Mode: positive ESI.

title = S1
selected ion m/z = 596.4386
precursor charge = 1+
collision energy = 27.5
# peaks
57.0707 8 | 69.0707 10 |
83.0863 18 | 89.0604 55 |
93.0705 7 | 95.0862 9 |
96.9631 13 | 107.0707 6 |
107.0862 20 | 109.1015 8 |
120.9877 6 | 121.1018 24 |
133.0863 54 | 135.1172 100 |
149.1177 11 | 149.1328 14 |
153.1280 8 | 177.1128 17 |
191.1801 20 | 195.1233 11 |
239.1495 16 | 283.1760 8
Tentative composition C30H62NO10+. Confidence 0.52. RT = 17.5 min.
Peaks: 57.0707 C4H9+; 69.0707 C5H9+; 83.0863 C6H11+; 89.0604 C4H9O2+; 93.0705 C7H9+; 95.0862 C7H11+; 107.0707 C4H11O3+; 107.0862 C8H11+; 109.1015 C8H13+; 121.1018 C9H13+; 133.0863 C6H13O3+; 135.1172 C10H15+; 149.1177 C7H17O3+; 149.1328 C11H17+; 153.1280 C10H17O+; 177.1128 C8H17O4+; 191.1801 C14H23+; 195.1233 C8H19O5+; 239.1495 C10H23O6+; 283.1760 C12H27O7+

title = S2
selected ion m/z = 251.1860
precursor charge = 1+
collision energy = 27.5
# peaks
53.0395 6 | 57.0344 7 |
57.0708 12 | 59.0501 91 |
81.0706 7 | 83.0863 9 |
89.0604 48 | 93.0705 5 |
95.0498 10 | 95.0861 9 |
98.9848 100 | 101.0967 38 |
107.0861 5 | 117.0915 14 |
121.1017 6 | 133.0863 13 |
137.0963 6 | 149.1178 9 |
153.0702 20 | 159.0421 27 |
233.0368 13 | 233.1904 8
Ion C12H27O5+, likely [M+H]+ of C12H26O5; structure open. Confidence 0.96. The spectrum may be mixed. RT = 17.5 min.
Peaks: 53.0395 C4H5+ (loss of C8H22O5); 57.0344 C3H5O+ (loss of C9H22O4); 57.0708 C4H9+ (loss of C8H18O5); 59.0501 C3H7O+ (loss of C9H20O4); 81.0706 C6H9+ (loss of C6H18O5); 83.0863 C6H11+ (loss of C6H16O5); 89.0604 C4H9O2+ (loss of C8H18O3); 93.0705 C7H9+ (loss of C5H18O5); 95.0498 C6H7O+ (loss of C6H20O4); 95.0861 C7H11+ (loss of C5H16O5); 101.0967 C6H13O+ (loss of C6H14O4); 107.0861 C8H11+ (loss of C4H16O5); 117.0915 C6H13O2+ (loss of C6H14O3); 121.1017 C9H13+ (loss of C3H14O5); 133.0863 C6H13O3+ (loss of C6H14O2); 137.0963 C9H13O+ (loss of C3H14O4); 149.1178 C7H17O3+ (loss of C5H10O2)

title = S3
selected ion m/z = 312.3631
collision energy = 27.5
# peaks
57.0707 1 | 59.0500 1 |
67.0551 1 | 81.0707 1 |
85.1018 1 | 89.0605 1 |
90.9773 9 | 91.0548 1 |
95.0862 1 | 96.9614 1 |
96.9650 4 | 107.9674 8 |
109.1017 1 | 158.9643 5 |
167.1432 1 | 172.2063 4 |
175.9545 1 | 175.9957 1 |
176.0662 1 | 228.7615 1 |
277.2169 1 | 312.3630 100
Tentative composition C21H46N+. The call may need more than this one scan. RT = 17.5 min

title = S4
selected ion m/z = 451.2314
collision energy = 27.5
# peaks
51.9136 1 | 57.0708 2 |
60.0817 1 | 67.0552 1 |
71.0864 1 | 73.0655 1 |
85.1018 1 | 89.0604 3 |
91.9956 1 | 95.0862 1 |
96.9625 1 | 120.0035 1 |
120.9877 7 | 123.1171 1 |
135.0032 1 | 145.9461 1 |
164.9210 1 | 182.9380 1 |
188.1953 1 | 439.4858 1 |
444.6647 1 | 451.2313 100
Tentative composition C22H36NaO8+. RT = 17.5 min

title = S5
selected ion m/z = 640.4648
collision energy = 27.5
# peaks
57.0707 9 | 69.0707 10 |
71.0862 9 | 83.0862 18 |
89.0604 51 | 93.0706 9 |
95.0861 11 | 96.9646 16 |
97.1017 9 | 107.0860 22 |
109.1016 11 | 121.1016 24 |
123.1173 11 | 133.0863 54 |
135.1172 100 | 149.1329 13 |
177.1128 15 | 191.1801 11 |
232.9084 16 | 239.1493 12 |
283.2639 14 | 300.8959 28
Tentative composition C32H66NO11+. The call may need more than this one scan. Confidence 0.79. RT = 17.5 min.
Peaks: 57.0707 C4H9+; 69.0707 C5H9+; 71.0862 C5H11+; 83.0862 C6H11+; 89.0604 C4H9O2+; 93.0706 C7H9+; 95.0861 C7H11+; 97.1017 C7H13+; 107.0860 C8H11+; 109.1016 C8H13+; 121.1016 C9H13+; 123.1173 C9H15+; 133.0863 C6H13O3+; 135.1172 C10H15+; 149.1329 C11H17+; 177.1128 C8H17O4+; 191.1801 C14H23+; 239.1493 C10H23O6+; 283.2639 C18H35O2+

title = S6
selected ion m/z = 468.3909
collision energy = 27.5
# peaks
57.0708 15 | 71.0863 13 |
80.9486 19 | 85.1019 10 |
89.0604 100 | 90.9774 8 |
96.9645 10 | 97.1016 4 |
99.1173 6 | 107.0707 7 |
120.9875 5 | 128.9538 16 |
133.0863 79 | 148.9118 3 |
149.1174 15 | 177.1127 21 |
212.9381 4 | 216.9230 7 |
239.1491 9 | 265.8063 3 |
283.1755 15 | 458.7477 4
Tentative composition C24H54NO7+. Confidence 0.70. RT = 17.5 min.
Chance of each structure for C24H50O7 [M+NH4]+: Hexaethylene glycol monododecyl ether, CCCCCCCCCCCCOCCOCCOCCOCCOCCOCCO: 28%; CCCCCCCCCCC(C)OCCOCCOCCOCCOCCOCCO (in silico): 5%; CC(C)CC(C)CC(CC(C)C)OCCOCCOCCOCCOCCOCCO: 4%; CCCCCCCC(CCCC)OCCOCCOCCOCCOCCOCCO: 3%; none of these: 60%
Peaks: 57.0708 C4H9+; 71.0863 C5H11+; 85.1019 C6H13+; 97.1016 C7H13+; 99.1173 C7H15+; 107.0707 C4H11O3+; 149.1174 C7H17O3+; 239.1491 C10H23O6+; 283.1755 C12H27O7+ (loss of C12H27N)

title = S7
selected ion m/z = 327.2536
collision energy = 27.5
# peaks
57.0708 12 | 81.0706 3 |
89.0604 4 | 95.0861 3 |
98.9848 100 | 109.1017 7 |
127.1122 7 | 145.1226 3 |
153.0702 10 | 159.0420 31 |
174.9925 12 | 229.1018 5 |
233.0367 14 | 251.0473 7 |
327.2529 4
Composition C19H35O4+; not identified further. May be an in-source fragment. The spectrum may be mixed. RT = 17.5 min

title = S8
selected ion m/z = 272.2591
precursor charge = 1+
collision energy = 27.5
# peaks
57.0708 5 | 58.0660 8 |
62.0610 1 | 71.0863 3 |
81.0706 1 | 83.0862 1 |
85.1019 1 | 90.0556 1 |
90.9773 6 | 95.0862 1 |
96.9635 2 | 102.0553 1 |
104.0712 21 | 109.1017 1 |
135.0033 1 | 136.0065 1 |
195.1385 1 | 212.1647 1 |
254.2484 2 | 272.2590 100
[M+H]+ of C16H33NO2; probably 2-(Dodecyldimethylammonio)acetate, CCCCCCCCCCCC[N+](C)(C)CC(=O)[O-] or a near isomer. Confidence 0.72. RT = 17.5 min.
Chance of each structure for C16H33NO2 [M+H]+: 2-(Dodecyldimethylammonio)acetate, CCCCCCCCCCCC[N+](C)(C)CC(=O)[O-]: 72%; none of these: 28%
Peaks: 57.0708 C4H9+; 58.0660 C3H8N+; 62.0610 C2H8NO+; 71.0863 C5H11+; 81.0706 C6H9+ (loss of C10H25NO2); 85.1019 C6H13+ (loss of C10H21NO2); 90.0556 C3H8NO2+ (loss of C13H26); 95.0862 C7H11+ (loss of C9H23NO2); 104.0712 C4H10NO2+ (loss of C12H24); 254.2484 C16H32NO+ (loss of H2O); 272.2590 precursor

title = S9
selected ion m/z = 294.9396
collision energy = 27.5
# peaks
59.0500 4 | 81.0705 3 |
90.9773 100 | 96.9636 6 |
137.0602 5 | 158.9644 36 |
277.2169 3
Reads as inorganic or metal-containing ion. Confidence 0.80. The spectrum may be mixed. RT = 17.5 min

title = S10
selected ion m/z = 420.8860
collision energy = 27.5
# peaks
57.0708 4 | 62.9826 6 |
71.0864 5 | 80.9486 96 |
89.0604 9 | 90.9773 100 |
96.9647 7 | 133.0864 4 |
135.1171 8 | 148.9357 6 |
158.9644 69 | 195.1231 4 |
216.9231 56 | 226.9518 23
Reads as inorganic or metal-containing ion. Confidence 0.80. RT = 17.6 min

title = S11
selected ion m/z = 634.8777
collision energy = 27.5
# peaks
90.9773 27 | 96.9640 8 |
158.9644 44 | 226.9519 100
Reads as inorganic or metal-containing ion. Confidence 0.80. RT = 17.6 min

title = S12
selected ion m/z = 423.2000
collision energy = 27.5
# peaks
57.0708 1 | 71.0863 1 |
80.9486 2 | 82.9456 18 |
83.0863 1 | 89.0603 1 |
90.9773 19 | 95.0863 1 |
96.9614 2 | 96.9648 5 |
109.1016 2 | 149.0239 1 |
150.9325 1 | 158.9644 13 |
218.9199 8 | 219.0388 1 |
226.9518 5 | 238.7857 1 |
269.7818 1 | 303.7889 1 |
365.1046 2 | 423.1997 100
Composition C20H32NaO8+; not identified further. Another ion of the same compound would help confirm this. RT = 17.6 min

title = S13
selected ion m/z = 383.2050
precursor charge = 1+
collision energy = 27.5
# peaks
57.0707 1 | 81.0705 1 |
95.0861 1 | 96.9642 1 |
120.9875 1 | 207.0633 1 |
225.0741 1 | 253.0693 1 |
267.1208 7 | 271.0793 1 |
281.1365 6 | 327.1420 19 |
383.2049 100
[M+Na]+ of C18H32O7, probably Tributyl citrate, CCCCOC(=O)CC(O)(CC(=O)OCCCC)C(=O)OCCCC. Likely class: Carboxylic acids and derivatives. Confidence 0.89. RT = 17.7 min.
Chance of each structure for C18H32O7 [M+Na]+: Tributyl citrate, CCCCOC(=O)CC(O)(CC(=O)OCCCC)C(=O)OCCCC: 89%; tris(2-methylpropyl) 2-hydroxypropane-1,2,3-tricarboxylate, CC(C)COC(=O)CC(O)(CC(=O)OCC(C)C)C(=O)OCC(C)C: 6%; none of these: 5%
Peaks: 81.0705 C6H9+; 95.0861 C7H11+; 207.0633 C9H12NaO4+ (loss of C9H20O3); 267.1208 C12H20NaO5+ (loss of C6H12O2); 271.0793 C10H16NaO7+ (loss of C8H16); 281.1365 C13H22NaO5+ (loss of C5H10O2); 327.1420 C14H24NaO7+ (loss of C4H8); 383.2049 precursor

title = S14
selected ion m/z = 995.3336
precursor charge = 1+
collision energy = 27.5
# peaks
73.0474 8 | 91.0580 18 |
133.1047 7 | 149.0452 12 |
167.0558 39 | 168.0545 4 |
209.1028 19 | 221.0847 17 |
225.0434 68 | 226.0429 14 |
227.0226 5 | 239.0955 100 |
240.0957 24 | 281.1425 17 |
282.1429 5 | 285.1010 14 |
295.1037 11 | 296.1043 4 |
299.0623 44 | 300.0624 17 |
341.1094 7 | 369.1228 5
Reads as siloxane background ion. Confidence 0.95. RT = 17.7 min

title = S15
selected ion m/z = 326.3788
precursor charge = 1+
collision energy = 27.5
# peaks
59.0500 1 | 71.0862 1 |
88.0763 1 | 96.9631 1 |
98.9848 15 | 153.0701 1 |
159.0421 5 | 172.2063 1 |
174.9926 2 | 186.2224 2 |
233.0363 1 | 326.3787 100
Tentative composition C22H48N+. RT = 17.7 min

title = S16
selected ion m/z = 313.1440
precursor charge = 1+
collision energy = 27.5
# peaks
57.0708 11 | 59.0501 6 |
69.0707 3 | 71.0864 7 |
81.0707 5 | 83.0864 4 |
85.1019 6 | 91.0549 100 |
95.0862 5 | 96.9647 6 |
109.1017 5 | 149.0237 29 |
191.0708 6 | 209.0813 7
[M+H]+ of C19H20O4; probably Benzyl butyl phthalate, CCCCOC(=O)c1ccccc1C(=O)OCc1ccccc1 or a near isomer. Likely class: Benzene and substituted derivatives. Confidence 0.89. The spectrum may be mixed. RT = 17.7 min.
Chance of each structure for C19H20O4 [M+H]+: Benzyl butyl phthalate, CCCCOC(=O)c1ccccc1C(=O)OCc1ccccc1: 89%; none of these: 11%
Peaks: 57.0708 C4H9+; 59.0501 C3H7O+; 71.0864 C5H11+; 81.0707 C6H9+; 83.0864 C6H11+; 85.1019 C6H13+; 91.0549 C7H7+; 95.0862 C7H11+; 109.1017 C8H13+; 149.0237 C8H5O3+ (loss of C11H16O); 191.0708 C11H11O3+ (loss of C8H10O); 209.0813 C11H13O4+ (loss of C8H8)

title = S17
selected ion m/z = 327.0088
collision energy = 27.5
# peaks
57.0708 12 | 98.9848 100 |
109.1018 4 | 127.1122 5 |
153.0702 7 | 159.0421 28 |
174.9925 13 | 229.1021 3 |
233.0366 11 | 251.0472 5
Tentative composition C9H19Cl3O4P+. The spectrum may be mixed. RT = 17.7 min

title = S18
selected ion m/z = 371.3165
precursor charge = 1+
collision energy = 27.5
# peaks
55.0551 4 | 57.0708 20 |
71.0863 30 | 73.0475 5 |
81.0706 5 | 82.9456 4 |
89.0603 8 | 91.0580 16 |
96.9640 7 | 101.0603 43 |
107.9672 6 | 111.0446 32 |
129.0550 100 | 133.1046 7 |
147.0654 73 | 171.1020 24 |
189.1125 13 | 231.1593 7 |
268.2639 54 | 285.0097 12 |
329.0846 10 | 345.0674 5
[M+H]+ of C22H42O4; best candidate, uncertain: Di(2-ethylhexyl) adipate, CCCCC(CC)COC(=O)CCCCC(=O)OCC(CC)CCCC. Likely class: Fatty Acyls. Confidence 0.68. The spectrum may be mixed. RT = 17.7 min.
Chance of each structure for C22H42O4 [M+H]+: Di(2-ethylhexyl) adipate, CCCCC(CC)COC(=O)CCCCC(=O)OCC(CC)CCCC: 68%; Dioctyl adipate, CCCCCCCCOC(=O)CCCCC(=O)OCCCCCCCC: 8%; none of these: 24%
Peaks: 55.0551 C4H7+; 57.0708 C4H9+; 71.0863 C5H11+; 81.0706 C6H9+; 101.0603 C5H9O2+; 111.0446 C6H7O2+; 129.0550 C6H9O3+; 147.0654 C6H11O4+; 171.1020 C9H15O3+; 189.1125 C9H17O4+ (loss of C13H26); 231.1593 C12H23O4+ (loss of C10H20)

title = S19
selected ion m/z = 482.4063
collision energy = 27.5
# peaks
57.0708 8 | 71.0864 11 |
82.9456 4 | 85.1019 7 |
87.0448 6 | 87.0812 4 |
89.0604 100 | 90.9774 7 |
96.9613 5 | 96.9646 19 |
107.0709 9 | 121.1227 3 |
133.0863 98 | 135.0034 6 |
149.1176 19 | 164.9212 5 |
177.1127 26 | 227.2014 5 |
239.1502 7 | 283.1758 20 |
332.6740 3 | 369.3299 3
Ion C25H56NO7+, likely [M+NH4]+ of C25H52O7; structure open. Likely class: Organooxygen compounds. Confidence 0.87. RT = 17.7 min.
Chance of each structure for C25H52O7 [M+NH4]+: CCCCCCCCCCCCCOCCOCCOCCOCCOCCOCCO: 24%; CCCCCCCCCCCC(C)OCCOCCOCCOCCOCCOCCO (in silico): 8%; none of these: 68%
Peaks: 57.0708 C4H9+; 71.0864 C5H11+; 85.1019 C6H13+; 87.0448 C4H7O2+; 107.0709 C4H11O3+; 149.1176 C7H17O3+; 227.2014 C14H27O2+; 239.1502 C10H23O6+; 283.1758 C12H27O7+ (loss of C13H29N)

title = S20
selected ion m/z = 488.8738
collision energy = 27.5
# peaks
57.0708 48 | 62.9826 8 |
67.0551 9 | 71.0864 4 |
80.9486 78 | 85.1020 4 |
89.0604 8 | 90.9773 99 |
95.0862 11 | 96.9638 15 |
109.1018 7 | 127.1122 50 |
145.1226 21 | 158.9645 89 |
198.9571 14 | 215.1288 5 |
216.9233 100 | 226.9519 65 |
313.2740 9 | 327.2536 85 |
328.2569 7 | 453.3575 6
Reads as salt cluster ion (C6O6ClF9Na5+). Confidence 0.73. RT = 17.8 min

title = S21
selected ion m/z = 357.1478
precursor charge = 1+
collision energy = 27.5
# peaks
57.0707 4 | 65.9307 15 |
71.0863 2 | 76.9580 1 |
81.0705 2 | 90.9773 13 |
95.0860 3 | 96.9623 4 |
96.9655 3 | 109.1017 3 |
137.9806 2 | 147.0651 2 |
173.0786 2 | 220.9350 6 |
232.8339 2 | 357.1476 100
Small ions: 109.1017 C8H13+, 95.0860 C7H11+, 81.0705 C6H9+, 71.0863 C5H11+. RT = 17.8 min

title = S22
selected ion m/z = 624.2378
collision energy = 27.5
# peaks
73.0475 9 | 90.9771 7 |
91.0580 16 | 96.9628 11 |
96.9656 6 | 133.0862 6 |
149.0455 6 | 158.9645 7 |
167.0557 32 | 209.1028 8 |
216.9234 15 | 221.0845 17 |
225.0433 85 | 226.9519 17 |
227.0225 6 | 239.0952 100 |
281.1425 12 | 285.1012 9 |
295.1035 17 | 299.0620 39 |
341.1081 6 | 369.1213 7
Reads as siloxane background ion. Confidence 0.95. RT = 17.8 min

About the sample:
Source: Homo sapiens
Mass spectrometer: Thermo Q Exactive Orbitrap
Sample: material: adipose tissue; extract: acetonitrile phase (polar lipids); clinical group: healthy; sample source: Gluteal WAT; chromatography: Reversed phase; Thermo Accucore C18 (150 x 2.1mm,2.6um)
Project: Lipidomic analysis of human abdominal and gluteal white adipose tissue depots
